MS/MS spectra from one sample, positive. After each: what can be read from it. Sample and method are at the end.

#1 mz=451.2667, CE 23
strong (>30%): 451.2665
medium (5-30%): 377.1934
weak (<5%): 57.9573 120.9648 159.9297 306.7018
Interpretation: Best ion formula, uncertain: C23H40NaO7+. This ion alone may not settle the call. Estimated probability 0.57. Observed at 287 s.
Peak formulas, by exact mass: 377.1934 = C19H30NaO6+ (C4H10O lost) | 451.2665 = precursor

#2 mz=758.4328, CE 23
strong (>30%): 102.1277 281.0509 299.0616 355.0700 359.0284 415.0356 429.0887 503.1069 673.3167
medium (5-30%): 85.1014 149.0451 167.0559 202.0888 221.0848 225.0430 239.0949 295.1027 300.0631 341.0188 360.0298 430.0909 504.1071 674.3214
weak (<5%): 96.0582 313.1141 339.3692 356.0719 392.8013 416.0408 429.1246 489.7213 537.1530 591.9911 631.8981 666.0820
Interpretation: No confident match or formula. The spectrum may be mixed. Observed at 288 s.

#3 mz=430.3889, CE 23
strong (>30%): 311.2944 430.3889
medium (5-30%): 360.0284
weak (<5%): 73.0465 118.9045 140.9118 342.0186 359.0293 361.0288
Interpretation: Best ion formula, uncertain: C25H52NO4+. Estimated probability 0.68. Observed at 289 s.
Possible structures for C25H52NO4 [M]+ (probability): bis(2-hydroxyethyl)-methyl-(2-octadecanoyloxyethyl)azanium, CCCCCCCCCCCCCCCCCC(=O)OCC[N+](C)(CCO)CCO (0.10) | none of these (0.90)
Peak formulas, by exact mass: 311.2944 = C20H39O2+ (C5H13NO2 lost) | 430.3889 = precursor

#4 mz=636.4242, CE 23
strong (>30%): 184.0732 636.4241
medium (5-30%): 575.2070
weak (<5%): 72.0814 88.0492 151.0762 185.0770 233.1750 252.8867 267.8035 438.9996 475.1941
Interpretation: Best ion formula, uncertain: C32H63NO9P+. A better scan would help confirm this. Estimated probability 0.72. The spectrum may be mixed. Observed at 289 s.
Peak formulas, by exact mass: 184.0732 = C5H15NO4P+ | 636.4241 = precursor

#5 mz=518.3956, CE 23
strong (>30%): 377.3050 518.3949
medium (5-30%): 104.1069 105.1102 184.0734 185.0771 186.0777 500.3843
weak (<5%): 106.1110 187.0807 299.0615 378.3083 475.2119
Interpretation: No annotation. The spectrum may be mixed. Observed at 289 s.

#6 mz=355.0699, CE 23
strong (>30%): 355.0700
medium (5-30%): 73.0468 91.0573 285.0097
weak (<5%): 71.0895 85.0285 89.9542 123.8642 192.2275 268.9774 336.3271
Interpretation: Reads as siloxane background ion. Estimated probability 0.95. The spectrum may be mixed. Observed at 289 s.

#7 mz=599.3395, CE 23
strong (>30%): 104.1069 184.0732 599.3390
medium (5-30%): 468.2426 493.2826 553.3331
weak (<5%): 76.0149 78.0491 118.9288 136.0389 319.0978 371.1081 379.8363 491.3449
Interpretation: Precursor loses CH2O2 to 553.3331. Observed at 290 s.

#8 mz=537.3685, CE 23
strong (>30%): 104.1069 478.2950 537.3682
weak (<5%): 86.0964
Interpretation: Precursor loses C3H9N to 478.2950. Observed at 291 s.

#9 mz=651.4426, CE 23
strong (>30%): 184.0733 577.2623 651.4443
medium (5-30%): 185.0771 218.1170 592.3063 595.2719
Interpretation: Composition C33H65NO9P+; not identified further. Likely class: Glycerophospholipids. What was isolated is the M+1 isotope of that ion. Estimated probability 0.98. The spectrum may be mixed. Observed at 291 s.

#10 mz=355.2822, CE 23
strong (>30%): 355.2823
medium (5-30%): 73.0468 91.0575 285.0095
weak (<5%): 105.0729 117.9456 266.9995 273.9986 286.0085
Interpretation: Reads as siloxane background ion. Estimated probability 0.95. Observed at 291 s.

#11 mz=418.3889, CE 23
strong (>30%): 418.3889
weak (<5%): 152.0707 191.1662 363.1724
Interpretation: Best ion formula, uncertain: C24H52NO4+. This ion alone may not settle the call. Observed at 292 s.

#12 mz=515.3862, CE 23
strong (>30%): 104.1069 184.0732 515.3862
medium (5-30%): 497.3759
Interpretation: Precursor loses H2O to 497.3759. Observed at 292 s.

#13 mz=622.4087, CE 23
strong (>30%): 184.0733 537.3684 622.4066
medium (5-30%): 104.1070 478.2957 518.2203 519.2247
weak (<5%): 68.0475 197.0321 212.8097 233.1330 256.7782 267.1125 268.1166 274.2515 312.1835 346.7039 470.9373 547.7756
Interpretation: A weak lead: PC 23:1;O, C31H60NO9P, [M+H]+. Estimated probability 0.52. The spectrum may be mixed. Observed at 293 s.
Peak formulas, by exact mass: 104.1070 = C5H14NO+ | 184.0733 = C5H15NO4P+ | 622.4066 = precursor

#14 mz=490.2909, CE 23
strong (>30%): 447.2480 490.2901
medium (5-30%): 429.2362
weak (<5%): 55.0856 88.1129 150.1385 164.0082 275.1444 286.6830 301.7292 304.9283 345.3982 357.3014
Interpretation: A weak lead: LPE 17:0, C22H46NO7P, [M+Na]+. Estimated probability 0.53. Observed at 293 s.
Peak formulas, by exact mass: 88.1129 = C5H14N+ | 164.0082 = C2H8NNaO4P+ | 429.2362 = C20H39NaO6P+ (C2H7NO lost) | 447.2480 = C20H41NaO7P+ (C2H5N lost) | 490.2901 = precursor

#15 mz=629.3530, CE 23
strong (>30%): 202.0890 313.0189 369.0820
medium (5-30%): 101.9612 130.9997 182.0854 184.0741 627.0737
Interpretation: Best ion formula, uncertain: C32H53O12+. This ion alone may not settle the call. Some main peaks are unassigned, so the spectrum may be mixed. Observed at 293 s.

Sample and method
Species: Homo sapiens
Acquired on: Thermo Orbitrap Exploris 240
Study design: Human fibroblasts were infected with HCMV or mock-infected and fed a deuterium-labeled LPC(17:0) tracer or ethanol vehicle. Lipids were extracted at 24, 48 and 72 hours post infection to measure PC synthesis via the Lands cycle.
Strain: HFF-hTERT fibroblasts
Time: 72 hours post infection
Material: cultured fibroblast cells
Treatment: HCMV infection (TB40/E-GFP)
Dataset: Measuring PC synthesis via Land Cycle in HCMV infected fibroblasts using labeled LPC(17:0).
